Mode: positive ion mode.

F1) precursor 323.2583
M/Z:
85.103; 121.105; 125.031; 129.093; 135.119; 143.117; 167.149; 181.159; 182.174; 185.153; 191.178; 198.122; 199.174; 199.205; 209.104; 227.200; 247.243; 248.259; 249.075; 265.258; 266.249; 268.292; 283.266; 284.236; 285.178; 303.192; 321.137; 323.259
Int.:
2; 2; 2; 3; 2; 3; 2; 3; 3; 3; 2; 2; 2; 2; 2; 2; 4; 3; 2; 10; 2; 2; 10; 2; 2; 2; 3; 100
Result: Best ion formula, uncertain: C20H35O3+. Retention time: 6.3 min.

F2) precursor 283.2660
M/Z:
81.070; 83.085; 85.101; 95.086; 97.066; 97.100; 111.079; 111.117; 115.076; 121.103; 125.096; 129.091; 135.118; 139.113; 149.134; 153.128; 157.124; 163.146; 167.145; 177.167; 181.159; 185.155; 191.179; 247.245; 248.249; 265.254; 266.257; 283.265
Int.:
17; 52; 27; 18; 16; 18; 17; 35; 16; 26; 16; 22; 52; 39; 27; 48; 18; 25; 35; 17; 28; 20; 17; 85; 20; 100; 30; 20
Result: The ion is C18H35O2+. A better scan would help confirm this. Retention time: 6.3 min.

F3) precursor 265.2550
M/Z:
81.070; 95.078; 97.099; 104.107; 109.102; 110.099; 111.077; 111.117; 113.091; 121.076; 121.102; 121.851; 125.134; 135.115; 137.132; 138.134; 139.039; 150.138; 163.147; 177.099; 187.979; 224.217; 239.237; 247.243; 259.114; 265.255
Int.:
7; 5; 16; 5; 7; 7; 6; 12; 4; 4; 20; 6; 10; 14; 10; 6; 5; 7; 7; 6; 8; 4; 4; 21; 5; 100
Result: Losses from the precursor: H2O to 247.243. Small ions: 125.134 C9H17+, 121.102 C9H13+, 109.102 C8H13+. Retention time: 6.3 min.

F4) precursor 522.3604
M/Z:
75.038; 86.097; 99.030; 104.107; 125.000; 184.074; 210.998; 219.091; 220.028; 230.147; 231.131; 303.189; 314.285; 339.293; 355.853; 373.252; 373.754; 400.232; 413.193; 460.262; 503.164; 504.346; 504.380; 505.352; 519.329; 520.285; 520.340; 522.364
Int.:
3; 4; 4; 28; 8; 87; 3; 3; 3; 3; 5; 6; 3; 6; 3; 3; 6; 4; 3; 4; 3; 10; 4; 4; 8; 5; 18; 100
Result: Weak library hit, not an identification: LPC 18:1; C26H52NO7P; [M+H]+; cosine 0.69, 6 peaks. Small ions: 104.107 C5H14NO+. Commonly read as 104.107 (choline), though other structures fit. Retention time: 6.3 min.

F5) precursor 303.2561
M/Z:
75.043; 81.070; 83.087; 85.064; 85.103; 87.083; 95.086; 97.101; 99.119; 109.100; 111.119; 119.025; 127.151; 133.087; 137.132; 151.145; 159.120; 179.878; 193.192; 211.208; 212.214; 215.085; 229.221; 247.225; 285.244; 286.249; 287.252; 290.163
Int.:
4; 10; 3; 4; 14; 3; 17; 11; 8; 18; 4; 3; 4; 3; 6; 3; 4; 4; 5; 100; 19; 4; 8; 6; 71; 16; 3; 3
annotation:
C3H7O2+; C6H9+; -; -; -; -; C7H11+; C7H13+; -; C8H13+ (loss of C9H22O4); -; -; -; -; C10H17+ (loss of C7H18O4); -; -; -; -; -; -; -; -; C14H31O3+ (loss of C3H4O); C17H33O3+ (loss of H2O); -; -; -
Result: Tentatively the lipid MG 14:0 (C17H34O4, [M+H]+). Confidence 0.53. Retention time: 6.4 min.

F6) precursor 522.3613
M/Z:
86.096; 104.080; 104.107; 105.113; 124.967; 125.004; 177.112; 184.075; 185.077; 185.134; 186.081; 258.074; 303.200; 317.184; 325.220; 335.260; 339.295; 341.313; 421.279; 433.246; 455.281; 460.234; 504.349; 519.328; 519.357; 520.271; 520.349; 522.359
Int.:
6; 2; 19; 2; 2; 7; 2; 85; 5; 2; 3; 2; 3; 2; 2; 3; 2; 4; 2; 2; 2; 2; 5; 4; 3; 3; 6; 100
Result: Small ions: 104.107 C5H14NO+, 86.096 C5H12N+. Commonly read as 104.107 (choline), though other structures fit. Retention time: 6.4 min.

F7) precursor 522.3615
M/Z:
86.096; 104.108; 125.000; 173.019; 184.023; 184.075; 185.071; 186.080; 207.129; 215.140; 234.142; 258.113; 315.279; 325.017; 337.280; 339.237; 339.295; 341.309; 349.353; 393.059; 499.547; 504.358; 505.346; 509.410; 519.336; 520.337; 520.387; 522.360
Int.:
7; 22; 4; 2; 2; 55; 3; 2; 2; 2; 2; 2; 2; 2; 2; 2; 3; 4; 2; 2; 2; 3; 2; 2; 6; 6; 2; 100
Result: Small ions: 104.108 C5H14NO+, 86.096 C5H12N+. Commonly read as 104.108 (choline), though other structures fit. Retention time: 6.4 min.

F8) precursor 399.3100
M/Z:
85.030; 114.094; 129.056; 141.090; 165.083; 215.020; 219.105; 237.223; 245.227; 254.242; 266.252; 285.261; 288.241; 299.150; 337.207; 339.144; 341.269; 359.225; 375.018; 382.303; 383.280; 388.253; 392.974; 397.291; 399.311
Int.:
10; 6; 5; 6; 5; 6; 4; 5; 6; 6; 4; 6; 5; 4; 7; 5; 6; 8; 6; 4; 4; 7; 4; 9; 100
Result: Best ion formula, uncertain: C21H44NaO5+. This ion alone may not settle the call. Retention time: 6.5 min.

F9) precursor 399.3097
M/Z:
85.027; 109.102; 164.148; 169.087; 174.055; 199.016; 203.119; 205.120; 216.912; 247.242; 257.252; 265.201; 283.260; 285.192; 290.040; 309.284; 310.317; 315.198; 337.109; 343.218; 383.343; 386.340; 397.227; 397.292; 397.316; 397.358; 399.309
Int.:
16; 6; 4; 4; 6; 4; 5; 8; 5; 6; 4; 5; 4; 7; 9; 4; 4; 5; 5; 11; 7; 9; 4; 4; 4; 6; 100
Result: Best ion formula, uncertain: C21H44NaO5+. This ion alone may not settle the call. Retention time: 6.5 min.

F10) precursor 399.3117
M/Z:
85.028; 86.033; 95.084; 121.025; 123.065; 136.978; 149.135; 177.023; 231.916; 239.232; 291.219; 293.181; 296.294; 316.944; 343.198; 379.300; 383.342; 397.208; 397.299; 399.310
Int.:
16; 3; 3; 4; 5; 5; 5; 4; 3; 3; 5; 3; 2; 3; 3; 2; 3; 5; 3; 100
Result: Best ion formula, uncertain: C21H44NaO5+. This ion alone may not settle the call. Retention time: 6.6 min.

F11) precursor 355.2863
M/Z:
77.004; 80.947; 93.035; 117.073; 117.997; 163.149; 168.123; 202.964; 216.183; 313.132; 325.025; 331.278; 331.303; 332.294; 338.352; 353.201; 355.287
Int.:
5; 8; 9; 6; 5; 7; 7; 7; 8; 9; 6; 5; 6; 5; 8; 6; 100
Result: Best ion formula, uncertain: C21H39O4+. A better scan would help confirm this. Retention time: 6.6 min.

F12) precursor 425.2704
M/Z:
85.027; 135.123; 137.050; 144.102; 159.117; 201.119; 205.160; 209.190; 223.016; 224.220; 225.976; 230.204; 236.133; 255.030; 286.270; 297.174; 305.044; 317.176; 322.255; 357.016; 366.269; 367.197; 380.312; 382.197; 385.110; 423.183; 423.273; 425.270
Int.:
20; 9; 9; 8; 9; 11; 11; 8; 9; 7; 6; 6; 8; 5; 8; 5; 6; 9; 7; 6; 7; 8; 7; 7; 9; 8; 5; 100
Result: Best ion formula, uncertain: C27H37O4+. A better scan would help confirm this. Retention time: 6.6 min.

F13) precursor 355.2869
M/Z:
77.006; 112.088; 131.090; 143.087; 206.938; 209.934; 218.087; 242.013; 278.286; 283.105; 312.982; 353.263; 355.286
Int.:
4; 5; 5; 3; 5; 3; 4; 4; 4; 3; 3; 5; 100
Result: Best ion formula, uncertain: C21H39O4+. A better scan would help confirm this. Retention time: 6.6 min.

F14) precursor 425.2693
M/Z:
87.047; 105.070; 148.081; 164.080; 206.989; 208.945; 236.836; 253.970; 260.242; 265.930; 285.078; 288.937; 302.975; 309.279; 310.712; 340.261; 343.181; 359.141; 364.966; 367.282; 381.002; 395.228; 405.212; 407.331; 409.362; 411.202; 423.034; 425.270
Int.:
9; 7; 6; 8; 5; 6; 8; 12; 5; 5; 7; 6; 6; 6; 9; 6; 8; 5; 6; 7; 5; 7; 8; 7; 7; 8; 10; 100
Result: Best ion formula, uncertain: C27H37O4+. A better scan would help confirm this. Retention time: 6.6 min.

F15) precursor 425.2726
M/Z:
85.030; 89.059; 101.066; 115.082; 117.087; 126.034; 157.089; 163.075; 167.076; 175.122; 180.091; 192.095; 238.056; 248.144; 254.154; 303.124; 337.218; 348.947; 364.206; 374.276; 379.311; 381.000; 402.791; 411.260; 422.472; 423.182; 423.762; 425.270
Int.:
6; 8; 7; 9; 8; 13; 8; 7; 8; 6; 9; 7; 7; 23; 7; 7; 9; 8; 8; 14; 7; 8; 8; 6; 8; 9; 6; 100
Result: Small ions: 89.059 C4H9O2+. Commonly read as 89.059 (polyethylene glycol unit), though other structures fit. Retention time: 6.7 min.

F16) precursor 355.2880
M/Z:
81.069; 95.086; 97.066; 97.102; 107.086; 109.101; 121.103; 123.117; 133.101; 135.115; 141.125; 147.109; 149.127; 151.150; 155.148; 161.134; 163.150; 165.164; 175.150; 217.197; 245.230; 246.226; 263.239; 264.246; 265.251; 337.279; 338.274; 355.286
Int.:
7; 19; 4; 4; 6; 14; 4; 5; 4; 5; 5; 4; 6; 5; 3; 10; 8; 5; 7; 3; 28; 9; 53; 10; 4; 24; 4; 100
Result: Losses from the precursor: H2O to 337.279. Small ions: 165.164 C12H21+, 149.127 C6H17N2O2+, 133.101 C10H13+, 123.117 C9H15+, 109.101 C8H13+, 107.086 C8H11+, 97.102 C7H13+, 97.066 C6H9O+, 95.086 C7H11+. Retention time: 6.8 min.

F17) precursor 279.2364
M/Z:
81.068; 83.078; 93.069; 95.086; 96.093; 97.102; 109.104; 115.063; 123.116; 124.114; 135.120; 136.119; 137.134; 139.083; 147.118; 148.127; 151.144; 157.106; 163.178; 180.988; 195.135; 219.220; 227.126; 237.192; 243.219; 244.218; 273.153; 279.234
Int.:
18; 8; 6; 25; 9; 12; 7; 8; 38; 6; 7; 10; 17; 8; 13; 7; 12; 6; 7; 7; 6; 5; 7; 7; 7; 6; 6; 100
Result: No annotation. Retention time: 6.8 min.

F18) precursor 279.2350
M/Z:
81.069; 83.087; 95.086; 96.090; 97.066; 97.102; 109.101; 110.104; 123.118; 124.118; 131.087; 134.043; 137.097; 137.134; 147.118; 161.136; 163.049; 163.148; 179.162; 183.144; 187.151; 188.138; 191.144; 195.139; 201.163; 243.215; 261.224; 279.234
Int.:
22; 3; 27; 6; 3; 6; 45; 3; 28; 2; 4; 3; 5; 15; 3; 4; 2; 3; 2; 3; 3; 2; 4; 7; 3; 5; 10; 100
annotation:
C6H9+ (loss of C12H22O2); -; C7H11+ (loss of C11H20O2); -; -; C7H13+ (loss of C11H18O2); C8H13+ (loss of C10H18O2); -; -; -; C10H11+ (loss of C8H20O2); -; C9H13O+ (loss of C9H18O); C10H17+ (loss of C8H14O2); C11H15+ (loss of C7H16O2); -; -; C12H19+ (loss of C6H12O2); -; -; -; -; C13H19O+ (loss of C5H12O); C12H19O2+ (loss of C6H12); C15H21+ (loss of C3H10O2); -; -; C18H31O2+ precursor
Result: Best ion formula, uncertain: C18H31O2+. Confidence 0.80. Retention time: 6.8 min.

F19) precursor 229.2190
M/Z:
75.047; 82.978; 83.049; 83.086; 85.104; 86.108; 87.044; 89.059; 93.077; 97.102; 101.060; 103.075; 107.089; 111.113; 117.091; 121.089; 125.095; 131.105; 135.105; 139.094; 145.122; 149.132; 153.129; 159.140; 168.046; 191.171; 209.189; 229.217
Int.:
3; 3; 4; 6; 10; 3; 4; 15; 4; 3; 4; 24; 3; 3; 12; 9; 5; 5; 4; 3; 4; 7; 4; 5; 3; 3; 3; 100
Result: No annotation. Retention time: 6.8 min.

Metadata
Source: Homo sapiens
Acquired on: impact
Study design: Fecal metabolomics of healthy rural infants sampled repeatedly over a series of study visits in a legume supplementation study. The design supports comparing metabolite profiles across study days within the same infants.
Run details: extract: ethanol-water (9:1); clinical group: healthy; time: day 12; method: C18 reverse phase, ESI positive, Maxis Impact HD; material: feces
Dataset: Malawi Legume Study
